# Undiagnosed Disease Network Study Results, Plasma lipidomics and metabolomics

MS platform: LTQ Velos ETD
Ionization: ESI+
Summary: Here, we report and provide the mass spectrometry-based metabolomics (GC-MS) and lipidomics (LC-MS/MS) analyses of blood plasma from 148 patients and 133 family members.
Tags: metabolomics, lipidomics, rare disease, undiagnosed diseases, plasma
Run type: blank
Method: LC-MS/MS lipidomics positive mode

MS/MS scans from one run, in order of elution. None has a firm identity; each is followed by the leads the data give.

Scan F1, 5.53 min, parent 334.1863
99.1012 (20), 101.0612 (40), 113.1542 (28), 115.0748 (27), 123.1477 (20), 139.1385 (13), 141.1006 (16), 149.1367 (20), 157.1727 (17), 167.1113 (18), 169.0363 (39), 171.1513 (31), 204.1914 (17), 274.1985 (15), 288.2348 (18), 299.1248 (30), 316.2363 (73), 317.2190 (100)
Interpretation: Composition C15H28NO7+; not identified further. This scan alone may not settle the call.

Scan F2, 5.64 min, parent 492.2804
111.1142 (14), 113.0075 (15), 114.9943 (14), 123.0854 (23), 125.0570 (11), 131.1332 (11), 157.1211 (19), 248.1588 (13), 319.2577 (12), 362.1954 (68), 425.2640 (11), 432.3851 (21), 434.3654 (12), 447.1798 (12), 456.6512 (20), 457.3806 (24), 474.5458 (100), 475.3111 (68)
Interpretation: Composition C23H42NO10+; not identified further. This scan alone may not settle the call.

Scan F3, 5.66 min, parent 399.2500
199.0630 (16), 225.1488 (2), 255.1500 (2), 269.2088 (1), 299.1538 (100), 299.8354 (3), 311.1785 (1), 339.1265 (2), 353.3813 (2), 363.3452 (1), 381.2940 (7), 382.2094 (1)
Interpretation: Composition C18H40O7P+; not identified further. This scan alone may not settle the call. Some main peaks are unassigned, so the spectrum may be mixed.

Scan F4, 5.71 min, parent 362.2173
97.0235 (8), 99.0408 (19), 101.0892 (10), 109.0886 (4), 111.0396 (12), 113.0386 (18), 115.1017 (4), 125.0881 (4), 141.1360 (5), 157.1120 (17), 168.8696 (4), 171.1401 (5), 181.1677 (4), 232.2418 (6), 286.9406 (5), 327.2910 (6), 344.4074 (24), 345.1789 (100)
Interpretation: Composition C17H32NO7+; not identified further. This scan alone may not settle the call.

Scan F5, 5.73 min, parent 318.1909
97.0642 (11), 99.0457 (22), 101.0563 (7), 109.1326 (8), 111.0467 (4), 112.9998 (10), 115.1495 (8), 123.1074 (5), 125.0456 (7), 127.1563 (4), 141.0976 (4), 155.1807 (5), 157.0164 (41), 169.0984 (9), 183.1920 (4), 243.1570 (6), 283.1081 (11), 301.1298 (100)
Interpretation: Composition C15H28NO6+; not identified further. This scan alone may not settle the call. Some main peaks are unassigned, so the spectrum may be mixed.

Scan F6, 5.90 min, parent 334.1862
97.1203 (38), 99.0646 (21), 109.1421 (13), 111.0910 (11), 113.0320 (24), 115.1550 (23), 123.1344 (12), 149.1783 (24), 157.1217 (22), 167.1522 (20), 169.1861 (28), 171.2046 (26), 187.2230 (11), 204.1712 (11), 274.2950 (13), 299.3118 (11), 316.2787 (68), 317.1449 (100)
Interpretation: Tentative composition C15H28NO7+. This scan alone may not settle the call.

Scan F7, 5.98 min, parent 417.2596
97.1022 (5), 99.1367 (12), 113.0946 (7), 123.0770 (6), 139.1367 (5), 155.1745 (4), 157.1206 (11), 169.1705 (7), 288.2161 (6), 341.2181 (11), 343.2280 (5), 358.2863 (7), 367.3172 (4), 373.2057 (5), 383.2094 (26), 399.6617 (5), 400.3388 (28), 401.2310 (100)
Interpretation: Tentative composition C18H42O8P+. This ion alone may not settle the call.
Annotated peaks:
- 401.2310 = C17H38O8P+ loss of CH4
- 97.1022 = C7H13+

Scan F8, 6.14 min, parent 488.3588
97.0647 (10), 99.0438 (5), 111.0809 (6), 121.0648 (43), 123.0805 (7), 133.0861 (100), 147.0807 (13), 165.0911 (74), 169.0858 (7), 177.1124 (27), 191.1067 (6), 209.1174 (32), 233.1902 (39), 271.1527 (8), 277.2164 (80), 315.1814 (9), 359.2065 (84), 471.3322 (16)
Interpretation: Likely CC(C)(C)CC(C)(C)c1ccc(OCCOCCOCCOCCOCCOCCO)cc1 (C26H46O7, [M+NH4]+). Likely class: Benzene and substituted derivatives.
Candidates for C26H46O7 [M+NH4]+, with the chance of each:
- 0.72 CC(C)(C)CC(C)(C)c1ccc(OCCOCCOCCOCCOCCOCCO)cc1
- 0.28 something else
Annotated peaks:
- 471.3322 = C26H47O7+ loss of NH3
- 359.2065 = C18H31O7+ from *c1ccc(OCCOCCOCCOCCOCCOCCO)cc1
- 315.1814 = C16H27O6+ loss of C10H23NO
- 271.1527 = C14H23O5+
- 233.1902 = C16H25O+ from *CCOc1ccc(C(C)(C)CC(C)(C)C)cc1
- 209.1174 = C12H17O3+
- 191.1067 = C12H15O2+
- 169.0858 = C9H13O3+
- 165.0911 = C10H13O2+
- 147.0807 = C10H11O+
- 123.0805 = C8H11O+
- 121.0648 = C8H9O+
- 111.0809 = C7H11O+
- 99.0438 = C5H7O2+
- 97.0647 = C6H9O+
